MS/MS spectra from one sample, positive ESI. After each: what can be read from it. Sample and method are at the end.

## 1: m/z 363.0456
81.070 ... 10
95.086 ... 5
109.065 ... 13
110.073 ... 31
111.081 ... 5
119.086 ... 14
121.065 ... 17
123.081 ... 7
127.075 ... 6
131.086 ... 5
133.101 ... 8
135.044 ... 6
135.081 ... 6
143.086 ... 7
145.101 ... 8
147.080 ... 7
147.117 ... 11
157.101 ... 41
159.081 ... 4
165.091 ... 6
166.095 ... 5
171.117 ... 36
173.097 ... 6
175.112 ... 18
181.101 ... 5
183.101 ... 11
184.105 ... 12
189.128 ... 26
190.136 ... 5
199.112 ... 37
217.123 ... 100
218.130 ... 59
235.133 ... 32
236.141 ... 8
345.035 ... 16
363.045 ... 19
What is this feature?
Neutral losses: H2O to 345.035. Fragments with one fitting formula: 157.101 C12H13+, 147.117 C11H15+, 145.101 C11H13+, 143.086 C11H11+, 135.081 C9H11O+, 133.101 C10H13+, 127.075 C7H11O2+, 123.081 C8H11O+, 121.065 C8H9O+, 119.086 C9H11+, 109.065 C7H9O+, 81.070 C6H9+. RT 545 s.

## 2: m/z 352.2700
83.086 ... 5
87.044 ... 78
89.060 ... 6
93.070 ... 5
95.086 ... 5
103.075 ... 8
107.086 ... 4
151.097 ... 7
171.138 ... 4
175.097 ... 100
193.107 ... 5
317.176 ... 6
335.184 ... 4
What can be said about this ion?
Tentative composition C17H38NO6+. (p = 0.54). RT 556 s.
Peaks: m/z 83.086 C6H11+ | m/z 87.044 C4H7O2+ | m/z 89.060 C4H9O2+ | m/z 93.070 C7H9+ | m/z 95.086 C7H11+ | m/z 103.075 C5H11O2+ | m/z 107.086 C8H11+ | m/z 151.097 C6H15O4+ | m/z 171.138 C10H19O2+ | m/z 175.097 C8H15O4+ | m/z 193.107 C8H17O5+

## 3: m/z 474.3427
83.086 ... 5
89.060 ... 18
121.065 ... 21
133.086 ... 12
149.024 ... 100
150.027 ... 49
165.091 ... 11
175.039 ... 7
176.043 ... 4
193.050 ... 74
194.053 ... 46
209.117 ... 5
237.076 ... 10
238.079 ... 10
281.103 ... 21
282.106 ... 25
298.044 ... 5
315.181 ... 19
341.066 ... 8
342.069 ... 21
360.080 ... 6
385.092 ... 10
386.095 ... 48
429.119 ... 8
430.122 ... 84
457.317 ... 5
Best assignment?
Tentative composition C25H48NO7+. This scan alone may not settle the call. RT 558 s.

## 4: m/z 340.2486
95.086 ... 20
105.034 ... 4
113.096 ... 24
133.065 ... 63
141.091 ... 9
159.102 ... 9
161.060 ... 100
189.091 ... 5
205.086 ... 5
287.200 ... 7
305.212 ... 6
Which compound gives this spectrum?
Likely formula C19H30O4 ([M+NH4]+, ion C19H34NO4+). (p = 0.85). RT 580 s.
Peaks: m/z 95.086 C7H11+ | m/z 105.034 C7H5O+ | m/z 113.096 C7H13O+ | m/z 133.065 C9H9O+ | m/z 141.091 C8H13O2+ | m/z 159.102 C8H15O3+ | m/z 161.060 C10H9O2+ | m/z 287.200 C19H27O2+ (2 H2O + NH3 lost) | m/z 305.212 C19H29O3+ (H2O + NH3 lost)

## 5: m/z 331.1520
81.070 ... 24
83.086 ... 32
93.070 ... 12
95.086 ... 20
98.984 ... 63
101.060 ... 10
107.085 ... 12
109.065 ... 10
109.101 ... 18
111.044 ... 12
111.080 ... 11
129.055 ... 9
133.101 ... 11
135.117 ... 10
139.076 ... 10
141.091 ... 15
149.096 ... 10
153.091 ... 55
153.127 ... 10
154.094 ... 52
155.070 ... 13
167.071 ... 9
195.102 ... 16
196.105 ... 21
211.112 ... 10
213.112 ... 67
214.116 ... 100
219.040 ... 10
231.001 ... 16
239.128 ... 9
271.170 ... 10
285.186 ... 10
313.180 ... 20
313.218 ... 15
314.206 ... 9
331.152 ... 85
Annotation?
Tentative composition C17H24NaO5+. (p = 0.57). RT 594 s.
Peaks: m/z 81.070 C6H9+ | m/z 83.086 C6H11+ | m/z 93.070 C7H9+ | m/z 95.086 C7H11+ | m/z 101.060 C5H9O2+ | m/z 107.085 C8H11+ | m/z 109.065 C7H9O+ | m/z 109.101 C8H13+ | m/z 111.044 C6H7O2+ | m/z 111.080 C7H11O+ | m/z 129.055 C6H9O3+ | m/z 133.101 C10H13+ | m/z 135.117 C10H15+ | m/z 139.076 C8H11O2+ | m/z 141.091 C8H13O2+ | m/z 149.096 C10H13O+ | m/z 153.091 C9H13O2+ | m/z 153.127 C10H17O+ | m/z 155.070 C8H11O3+ | m/z 167.071 C9H11O3+ | m/z 195.102 C11H15O3+ | m/z 211.112 C15H15O+ | m/z 213.112 C11H17O4+ | m/z 239.128 C13H19O4+ (C4H5NaO lost) | m/z 331.152 precursor

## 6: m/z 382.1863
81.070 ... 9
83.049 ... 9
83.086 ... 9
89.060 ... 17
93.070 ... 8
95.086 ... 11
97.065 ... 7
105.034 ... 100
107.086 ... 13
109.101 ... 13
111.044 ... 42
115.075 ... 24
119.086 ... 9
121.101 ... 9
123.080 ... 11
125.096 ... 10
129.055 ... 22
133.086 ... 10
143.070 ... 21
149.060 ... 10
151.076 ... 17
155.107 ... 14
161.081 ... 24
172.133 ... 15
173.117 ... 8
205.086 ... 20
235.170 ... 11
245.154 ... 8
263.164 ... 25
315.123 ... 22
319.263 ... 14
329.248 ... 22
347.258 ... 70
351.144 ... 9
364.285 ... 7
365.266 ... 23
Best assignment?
Tentative composition C19H28NO7+. (p = 0.81). RT 599 s.
Chance of each structure for C19H24O7 [M+NH4]+: CC1(C)OC2OC(COC(=O)c3ccccc3)C3OC(C)(C)OC3C2O1: 0.13 | CC1(C)OCC(C2OC(OC(=O)c3ccccc3)C3OC(C)(C)OC23)O1: 0.06 | other: 0.81
Peaks: m/z 81.070 C6H9+ | m/z 83.049 C5H7O+ | m/z 83.086 C6H11+ | m/z 89.060 C4H9O2+ | m/z 93.070 C7H9+ | m/z 95.086 C7H11+ | m/z 97.065 C6H9O+ | m/z 105.034 C7H5O+ | m/z 107.086 C8H11+ | m/z 109.101 C8H13+ | m/z 111.044 C6H7O2+ | m/z 115.075 C6H11O2+ | m/z 119.086 C9H11+ | m/z 121.101 C9H13+ | m/z 123.080 C8H11O+ | m/z 125.096 C8H13O+ | m/z 129.055 C6H9O3+ | m/z 133.086 C6H13O3+ | m/z 143.070 C7H11O3+ | m/z 149.060 C9H9O2+ | m/z 151.076 C9H11O2+ | m/z 155.107 C9H15O2+ | m/z 161.081 C7H13O4+ | m/z 172.133 C9H18NO2+ | m/z 173.117 C9H17O3+ | m/z 205.086 C12H13O3+ | m/z 235.170 C15H23O2+ | m/z 245.154 C16H21O2+ | m/z 263.164 C16H23O3+ | m/z 315.123 C18H19O5+ (CH9NO2 lost) | m/z 351.144 C18H23O7+ (CH5N lost)

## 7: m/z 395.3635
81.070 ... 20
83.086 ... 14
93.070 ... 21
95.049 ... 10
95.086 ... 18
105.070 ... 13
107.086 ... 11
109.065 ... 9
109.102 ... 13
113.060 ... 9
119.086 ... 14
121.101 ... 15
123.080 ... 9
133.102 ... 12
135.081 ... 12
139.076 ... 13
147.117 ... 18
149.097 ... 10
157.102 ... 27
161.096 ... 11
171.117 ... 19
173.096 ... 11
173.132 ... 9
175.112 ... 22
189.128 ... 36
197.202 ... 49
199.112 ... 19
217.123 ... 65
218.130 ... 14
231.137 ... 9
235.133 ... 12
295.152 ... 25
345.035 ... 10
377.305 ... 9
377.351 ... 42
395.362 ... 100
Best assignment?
Fragments with one fitting formula: 171.117 C13H15+, 157.102 C12H13+, 149.097 C10H13O+, 147.117 C11H15+, 135.081 C9H11O+, 133.102 C10H13+, 121.101 C9H13+, 119.086 C9H11+, 113.060 C6H9O2+, 109.102 C8H13+, 109.065 C7H9O+, 107.086 C8H11+, 105.070 C8H9+, 95.086 C7H11+, 95.049 C6H7O+, 93.070 C7H9+, 83.086 C6H11+, 81.070 C6H9+. RT 601 s.

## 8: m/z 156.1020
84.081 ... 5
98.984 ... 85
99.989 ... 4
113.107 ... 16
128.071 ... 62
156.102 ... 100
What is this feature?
Likely formula C8H13NO2 ([M+H]+, ion C8H14NO2+). RT 615 s.

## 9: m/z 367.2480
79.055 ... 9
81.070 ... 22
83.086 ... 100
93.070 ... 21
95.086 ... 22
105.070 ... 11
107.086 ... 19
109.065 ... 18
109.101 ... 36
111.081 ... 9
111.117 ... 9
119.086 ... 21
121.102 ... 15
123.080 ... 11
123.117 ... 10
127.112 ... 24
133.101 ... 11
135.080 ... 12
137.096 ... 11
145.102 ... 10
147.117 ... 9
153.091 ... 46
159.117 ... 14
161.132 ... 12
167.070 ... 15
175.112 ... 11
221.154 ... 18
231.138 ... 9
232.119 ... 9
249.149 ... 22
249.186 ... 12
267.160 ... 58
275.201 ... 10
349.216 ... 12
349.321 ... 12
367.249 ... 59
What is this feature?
Likely formula C21H34O5 ([M+H]+, ion C21H35O5+). (p = 0.75). RT 632 s.
Peaks: m/z 79.055 C6H7+ | m/z 81.070 C6H9+ | m/z 83.086 C6H11+ | m/z 93.070 C7H9+ | m/z 95.086 C7H11+ | m/z 105.070 C8H9+ | m/z 107.086 C8H11+ | m/z 109.065 C7H9O+ | m/z 109.101 C8H13+ | m/z 111.081 C7H11O+ | m/z 111.117 C8H15+ | m/z 119.086 C9H11+ | m/z 121.102 C9H13+ | m/z 123.080 C8H11O+ | m/z 123.117 C9H15+ | m/z 127.112 C8H15O+ | m/z 133.101 C10H13+ | m/z 135.080 C9H11O+ | m/z 137.096 C9H13O+ | m/z 145.102 C11H13+ | m/z 147.117 C11H15+ | m/z 153.091 C9H13O2+ | m/z 159.117 C12H15+ | m/z 161.132 C12H17+ | m/z 167.070 C9H11O3+ | m/z 175.112 C12H15O+ | m/z 221.154 C14H21O2+ | m/z 249.149 C15H21O3+ | m/z 249.186 C16H25O2+ | m/z 267.160 C15H23O4+ | m/z 275.201 C18H27O2+ (C3H8O3 lost) | m/z 367.249 precursor

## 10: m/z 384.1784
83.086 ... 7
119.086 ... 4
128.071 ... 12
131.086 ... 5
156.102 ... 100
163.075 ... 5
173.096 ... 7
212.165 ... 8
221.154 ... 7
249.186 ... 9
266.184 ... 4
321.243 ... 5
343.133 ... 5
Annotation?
Likely formula C20H27NO5 ([M+Na]+, ion C20H27NNaO5+). Another ion of the same compound would help confirm this. (p = 0.86). RT 635 s.
Peaks: m/z 83.086 C6H11+ | m/z 119.086 C9H11+ | m/z 128.071 C6H10NO2+ | m/z 131.086 C10H11+ | m/z 156.102 C8H14NO2+ | m/z 163.075 C10H11O2+ | m/z 173.096 C12H13O+ | m/z 212.165 C12H22NO2+ | m/z 221.154 C14H21O2+ | m/z 249.186 C16H25O2+

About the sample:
Source given for the study: environmental samples
Instrument: Q Exactive
Sample: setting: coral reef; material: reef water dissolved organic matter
Data set: Moorea2021 Diel PearlJam Recharge
MassIVE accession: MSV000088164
